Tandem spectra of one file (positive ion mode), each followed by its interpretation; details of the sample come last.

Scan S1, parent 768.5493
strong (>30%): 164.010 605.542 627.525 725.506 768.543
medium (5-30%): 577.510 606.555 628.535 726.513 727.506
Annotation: Ion C41H80NNaO8P+, likely [M+Na]+ of C41H80NO8P; structure open. Class: Glycerophospholipids. Estimated probability 0.74. RT = 11.1 min.
Peak formulas, by exact mass: 768.543 = C41H80NNaO8P+ precursor; 725.506 = C39H75NaO8P+; 628.535 = C35H76NNaO4P+

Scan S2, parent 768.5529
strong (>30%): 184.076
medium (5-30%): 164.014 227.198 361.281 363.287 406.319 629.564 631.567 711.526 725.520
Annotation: Ion formula probably C43H79NO8P+. RT = 9.4 min.
Peak formulas, by exact mass: 711.526 = C41H76O7P+; 631.567 = C41H75O4+; 363.287 = C23H39O3+; 227.198 = C14H27O2+

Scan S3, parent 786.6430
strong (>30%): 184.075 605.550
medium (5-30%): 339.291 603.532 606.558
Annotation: Ion formula probably C45H89NO7P+. Estimated probability 0.58. RT = 8.6 min.
Peak formulas, by exact mass: 605.550 = C39H73O4+; 603.532 = C39H71O4+

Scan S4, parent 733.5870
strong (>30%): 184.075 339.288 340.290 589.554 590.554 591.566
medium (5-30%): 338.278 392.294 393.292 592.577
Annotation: Ion formula probably C40H82N2O7P+. RT = 9.4 min.
Peak formulas, by exact mass: 338.278 = C17H41NO3P+

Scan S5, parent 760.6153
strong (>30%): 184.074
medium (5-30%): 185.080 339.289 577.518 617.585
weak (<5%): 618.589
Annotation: A weak lead: PC O-35:1, C43H86NO7P, [M+H]+. Estimated probability 0.61. RT = 9.4 min.
Peak formulas, by exact mass: 618.589 = C37H81NO3P+; 617.585 = C41H77O3+; 577.518 = C37H69O4+; 339.289 = C21H39O3+

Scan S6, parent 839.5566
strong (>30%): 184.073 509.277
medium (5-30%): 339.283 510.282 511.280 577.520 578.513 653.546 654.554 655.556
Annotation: A weak lead: PS 39:6, C45H76NO10P, [M+NH4]+. A better scan would help confirm this. Estimated probability 0.61. RT = 8.4 min.
Peak formulas, by exact mass: 654.554 = C39H77NO4P+; 578.513 = C36H68NO4+

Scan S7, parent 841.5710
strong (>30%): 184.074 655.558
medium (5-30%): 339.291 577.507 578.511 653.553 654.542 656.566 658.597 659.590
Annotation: A weak lead: PS 40:4, C46H82NO10P, [M+H]+. The selected precursor is its M+1 isotope peak. Estimated probability 0.61. RT = 8.0 min

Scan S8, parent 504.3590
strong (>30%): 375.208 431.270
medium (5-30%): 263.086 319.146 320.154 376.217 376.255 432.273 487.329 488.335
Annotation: Ion formula probably C32H46N3O2+. Estimated probability 0.65. RT = 10.0 min.
Peak formulas, by exact mass: 487.329 = C32H43N2O2+; 431.270 = C28H35N2O2+; 375.208 = C24H27N2O2+; 319.146 = C20H19N2O2+; 263.086 = C21H11+

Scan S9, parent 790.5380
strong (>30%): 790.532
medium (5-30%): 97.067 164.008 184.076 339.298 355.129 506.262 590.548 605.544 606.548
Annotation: Ion formula probably C45H77NO8P+. RT = 12.7 min.
Peak formulas, by exact mass: 790.532 = C45H77NO8P+ precursor; 606.548 = C38H72NO4+; 590.548 = C38H72NO3+; 506.262 = C27H41NO6P+

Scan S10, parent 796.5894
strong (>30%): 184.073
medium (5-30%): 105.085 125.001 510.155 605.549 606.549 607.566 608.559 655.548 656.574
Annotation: Likely the lipid PE 40:4 (C45H82NO8P, [M+H]+). A better scan would help confirm this. Estimated probability 0.75. RT = 7.6 min.
Peak formulas, by exact mass: 656.574 = C39H79NO4P+; 608.559 = C38H74NO4+; 607.566 = C39H75O4+; 605.549 = C39H73O4+

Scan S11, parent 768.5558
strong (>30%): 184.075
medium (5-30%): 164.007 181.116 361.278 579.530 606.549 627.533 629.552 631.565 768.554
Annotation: Ion formula probably C43H79NO8P+. Estimated probability 0.81. RT = 8.3 min.
Peak formulas, by exact mass: 768.554 = C43H79NO8P+ precursor; 631.565 = C41H75O4+; 629.552 = C41H73O4+; 627.533 = C41H71O4+; 579.530 = C37H71O4+

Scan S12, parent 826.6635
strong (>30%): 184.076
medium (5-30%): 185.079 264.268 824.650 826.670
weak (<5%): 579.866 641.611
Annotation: A weak lead: PC O-40:3, C48H92NO7P, [M+H]+. A better scan would help confirm this. Estimated probability 0.67. RT = 7.5 min.
Peak formulas, by exact mass: 826.670 = C48H93NO7P+ precursor; 264.268 = C18H34N+

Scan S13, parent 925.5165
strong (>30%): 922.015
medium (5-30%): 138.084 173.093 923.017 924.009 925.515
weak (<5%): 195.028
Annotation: Ion formula probably C47H83KO13P+. Another ion of the same compound would help confirm this. Some main peaks are unassigned, so the spectrum may be mixed. RT = 8.1 min

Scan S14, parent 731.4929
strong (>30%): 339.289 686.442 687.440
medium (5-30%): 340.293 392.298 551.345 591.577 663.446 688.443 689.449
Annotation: Ion formula probably C41H73NaO7P+. Another ion of the same compound would help confirm this. Estimated probability 0.60. RT = 13.0 min.
Peak formulas, by exact mass: 689.449 = C38H67NaO7P+; 687.440 = C38H65NaO7P+; 339.289 = C21H39O3+

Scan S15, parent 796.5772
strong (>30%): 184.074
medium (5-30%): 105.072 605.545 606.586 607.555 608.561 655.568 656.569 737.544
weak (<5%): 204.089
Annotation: Ion formula probably C45H83NO8P+. RT = 8.0 min.
Peak formulas, by exact mass: 737.544 = C43H78O7P+; 655.568 = C43H75O4+

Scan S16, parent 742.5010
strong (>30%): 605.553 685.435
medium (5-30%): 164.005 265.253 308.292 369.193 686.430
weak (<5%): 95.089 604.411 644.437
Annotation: A weak lead: PS O-34:4, C40H72NO9P, [M+H]+. Estimated probability 0.57. RT = 13.1 min.
Peak formulas, by exact mass: 644.437 = C38H63NO5P+; 605.553 = C39H73O4+; 308.292 = C20H38NO+; 265.253 = C18H33O+

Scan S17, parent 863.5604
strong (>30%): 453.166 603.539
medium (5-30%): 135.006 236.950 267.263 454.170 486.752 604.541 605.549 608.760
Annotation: Likely the lipid PI 36:2 (C45H83O13P, [M+H]+). Estimated probability 0.74. RT = 5.9 min.
Peak formulas, by exact mass: 605.549 = C39H73O4+; 603.539 = C39H71O4+

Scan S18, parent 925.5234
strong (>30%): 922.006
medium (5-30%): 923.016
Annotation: Ion formula probably C47H83KO13P+. Another ion of the same compound would help confirm this. Some main peaks are unassigned, so the spectrum may be mixed. RT = 7.0 min

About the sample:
Sample origin: Homo sapiens
Mass spectrometer: maXis
Sample metadata: blank or medium control
Clinical group: cystic fibrosis
Material: sputum
Method: Bruker maXis Impact II, C18 reversed-phase LC-MS/MS
Extract: ethyl acetate and methanol
Title: Longitudinal CF Sputum Samples
Repository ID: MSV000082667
